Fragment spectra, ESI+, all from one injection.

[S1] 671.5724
671.574 -- 1000 (C45H76NaO2+ precursor)
369.351 -- 154 (C27H45+)
303.229 -- 984 (C18H32NaO2+)
257.225 -- 11
243.210 -- 16
215.180 -- 10
203.179 -- 17
175.148 -- 31
161.132 -- 48 (C12H17+)
149.132 -- 26
147.117 -- 44 (C11H15+)
137.132 -- 12
135.117 -- 24
123.117 -- 13
121.101 -- 15
109.101 -- 23
95.085 -- 17
ID: Tentatively the lipid CE 18:2 (C45H76O2, [M+Na]+). RT 1703 s.

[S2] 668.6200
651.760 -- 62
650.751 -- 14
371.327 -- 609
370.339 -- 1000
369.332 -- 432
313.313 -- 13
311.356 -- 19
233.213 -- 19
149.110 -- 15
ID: Best ion formula, uncertain: C41H82NO5+. A better scan would help confirm this. Much of the strong signal is not assigned to this ion. RT 1714 s.

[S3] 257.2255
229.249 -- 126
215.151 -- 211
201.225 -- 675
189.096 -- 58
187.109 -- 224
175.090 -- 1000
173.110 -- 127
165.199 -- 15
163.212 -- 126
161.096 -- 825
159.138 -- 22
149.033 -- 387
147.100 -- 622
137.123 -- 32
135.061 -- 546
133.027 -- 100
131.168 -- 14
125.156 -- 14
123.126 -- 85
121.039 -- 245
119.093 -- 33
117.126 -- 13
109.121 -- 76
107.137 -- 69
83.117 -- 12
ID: Composition C19H29+; not identified further. A better scan would help confirm this. Much of the strong signal is not assigned to this ion. RT 1710 s.

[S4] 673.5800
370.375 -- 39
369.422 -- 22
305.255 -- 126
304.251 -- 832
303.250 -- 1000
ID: Best ion formula, uncertain: C45H76NaO2+. The selected precursor is its M+2 isotope peak. RT 1710 s.

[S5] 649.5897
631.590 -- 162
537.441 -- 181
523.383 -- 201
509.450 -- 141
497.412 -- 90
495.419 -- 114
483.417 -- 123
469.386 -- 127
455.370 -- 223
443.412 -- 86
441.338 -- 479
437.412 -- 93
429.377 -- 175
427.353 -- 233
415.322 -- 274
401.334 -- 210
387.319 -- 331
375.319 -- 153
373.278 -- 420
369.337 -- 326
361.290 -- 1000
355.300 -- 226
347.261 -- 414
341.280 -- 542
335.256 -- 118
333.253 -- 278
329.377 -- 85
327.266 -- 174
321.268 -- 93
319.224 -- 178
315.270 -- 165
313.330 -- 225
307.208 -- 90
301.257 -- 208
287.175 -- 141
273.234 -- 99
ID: Best ion formula, uncertain: C45H77O2+. A better scan would help confirm this. Much of the strong signal is not assigned to this ion. RT 1709 s.

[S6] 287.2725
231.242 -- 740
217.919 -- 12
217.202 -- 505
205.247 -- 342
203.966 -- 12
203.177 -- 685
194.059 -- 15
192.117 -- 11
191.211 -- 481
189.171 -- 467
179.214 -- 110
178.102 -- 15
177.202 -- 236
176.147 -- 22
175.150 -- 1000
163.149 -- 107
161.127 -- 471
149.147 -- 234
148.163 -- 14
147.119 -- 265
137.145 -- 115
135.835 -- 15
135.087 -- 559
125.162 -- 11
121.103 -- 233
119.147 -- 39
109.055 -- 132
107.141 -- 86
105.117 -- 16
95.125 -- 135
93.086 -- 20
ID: Composition C21H35+; not identified further. A better scan would help confirm this. Much of the strong signal is not assigned to this ion. RT 1710 s.

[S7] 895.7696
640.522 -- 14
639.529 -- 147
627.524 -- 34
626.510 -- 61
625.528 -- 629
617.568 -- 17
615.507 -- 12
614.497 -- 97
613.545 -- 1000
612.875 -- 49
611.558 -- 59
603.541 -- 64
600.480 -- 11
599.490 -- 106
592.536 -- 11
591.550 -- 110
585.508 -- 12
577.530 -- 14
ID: Composition C56H104NaO6+; not identified further. A better scan would help confirm this. RT 1702 s.

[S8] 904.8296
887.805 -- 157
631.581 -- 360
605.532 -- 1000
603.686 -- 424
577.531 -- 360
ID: Best ion formula, uncertain: C57H110NO6+. RT 1714 s.

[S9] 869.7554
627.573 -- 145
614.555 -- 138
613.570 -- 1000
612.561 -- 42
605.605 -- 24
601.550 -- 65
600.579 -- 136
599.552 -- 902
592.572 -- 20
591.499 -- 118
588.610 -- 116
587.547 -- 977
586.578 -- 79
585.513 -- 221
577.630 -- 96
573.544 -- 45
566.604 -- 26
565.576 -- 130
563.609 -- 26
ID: Composition C54H102NaO6+; not identified further. A better scan would help confirm this. RT 1704 s.

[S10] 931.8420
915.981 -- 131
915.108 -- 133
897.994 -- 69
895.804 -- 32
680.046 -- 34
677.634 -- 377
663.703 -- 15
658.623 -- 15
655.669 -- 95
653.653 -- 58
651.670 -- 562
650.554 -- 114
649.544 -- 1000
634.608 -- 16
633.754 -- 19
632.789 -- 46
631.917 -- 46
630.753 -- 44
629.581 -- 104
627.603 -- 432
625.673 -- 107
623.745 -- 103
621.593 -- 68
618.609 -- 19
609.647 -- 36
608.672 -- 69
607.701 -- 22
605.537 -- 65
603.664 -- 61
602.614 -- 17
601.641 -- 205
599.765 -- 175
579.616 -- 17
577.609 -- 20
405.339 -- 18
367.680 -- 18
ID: Composition C58H111N2O6+; not identified further. Another ion of the same compound would help confirm this. RT 1704 s.

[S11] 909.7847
654.626 -- 44
653.588 -- 246 (C44H77O3+)
631.560 -- 25
628.539 -- 140
627.571 -- 1000 (C42H75O3+)
626.583 -- 86
625.566 -- 587
606.553 -- 21
605.581 -- 108
603.537 -- 48
600.540 -- 28
599.527 -- 208
577.559 -- 21
ID: Ion C57H106NaO6+, likely [M+Na]+ of C57H106O6; structure open. Class: Glycerolipids. A better scan would help confirm this. RT 1715 s.

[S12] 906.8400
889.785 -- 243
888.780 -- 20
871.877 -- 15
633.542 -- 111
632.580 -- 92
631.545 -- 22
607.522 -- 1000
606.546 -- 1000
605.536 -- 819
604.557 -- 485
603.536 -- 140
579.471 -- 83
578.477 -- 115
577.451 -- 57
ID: Best ion formula, uncertain: C57H110NO6+. The selected precursor is its M+2 isotope peak. RT 1717 s.

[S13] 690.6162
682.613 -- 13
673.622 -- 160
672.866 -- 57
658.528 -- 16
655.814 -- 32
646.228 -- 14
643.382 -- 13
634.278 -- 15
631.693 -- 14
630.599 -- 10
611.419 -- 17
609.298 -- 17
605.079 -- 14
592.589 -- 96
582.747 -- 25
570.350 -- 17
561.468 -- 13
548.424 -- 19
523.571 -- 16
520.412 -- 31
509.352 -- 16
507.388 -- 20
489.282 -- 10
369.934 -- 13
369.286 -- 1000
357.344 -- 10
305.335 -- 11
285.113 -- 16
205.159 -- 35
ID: Best ion formula, uncertain: C47H80NO2+. A better scan would help confirm this. Much of the strong signal is not assigned to this ion. RT 1699 s.

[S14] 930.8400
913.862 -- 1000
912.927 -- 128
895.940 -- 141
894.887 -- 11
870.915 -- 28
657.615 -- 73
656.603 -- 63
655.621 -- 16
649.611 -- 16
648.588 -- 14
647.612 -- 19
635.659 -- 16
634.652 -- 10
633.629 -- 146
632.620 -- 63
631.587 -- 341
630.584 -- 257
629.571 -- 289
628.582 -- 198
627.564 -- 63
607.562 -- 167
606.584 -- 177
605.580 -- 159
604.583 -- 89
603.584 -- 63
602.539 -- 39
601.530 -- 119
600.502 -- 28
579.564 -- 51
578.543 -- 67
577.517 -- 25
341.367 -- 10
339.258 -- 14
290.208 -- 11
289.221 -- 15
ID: Best ion formula, uncertain: C59H110NO6+. The selected precursor is its M+2 isotope peak. RT 1699 s.

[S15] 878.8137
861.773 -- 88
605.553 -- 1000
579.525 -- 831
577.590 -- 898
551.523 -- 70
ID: Composition C55H108NO6+; not identified further. A better scan would help confirm this. RT 1716 s.

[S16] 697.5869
697.589 -- 815 (C47H78NaO2+ precursor)
369.351 -- 116 (C27H45+)
329.245 -- 1000 (C20H34NaO2+)
287.274 -- 11
243.211 -- 16
215.180 -- 16
189.164 -- 12
175.148 -- 29
161.132 -- 46 (C12H17+)
149.132 -- 25
147.117 -- 46 (C11H15+)
135.117 -- 37
123.117 -- 11
121.101 -- 16
109.101 -- 25
95.085 -- 23
ID: Ion C47H78NaO2+, likely [M+Na]+ of C47H78O2; structure open. Class: Steroids and steroid derivatives. RT 1714 s.

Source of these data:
Organism: Homo sapiens
Acquired on: LTQ Velos ETD
Clinical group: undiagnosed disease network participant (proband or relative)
Material: blood plasma
Method: LC-MS/MS lipidomics positive mode
Study: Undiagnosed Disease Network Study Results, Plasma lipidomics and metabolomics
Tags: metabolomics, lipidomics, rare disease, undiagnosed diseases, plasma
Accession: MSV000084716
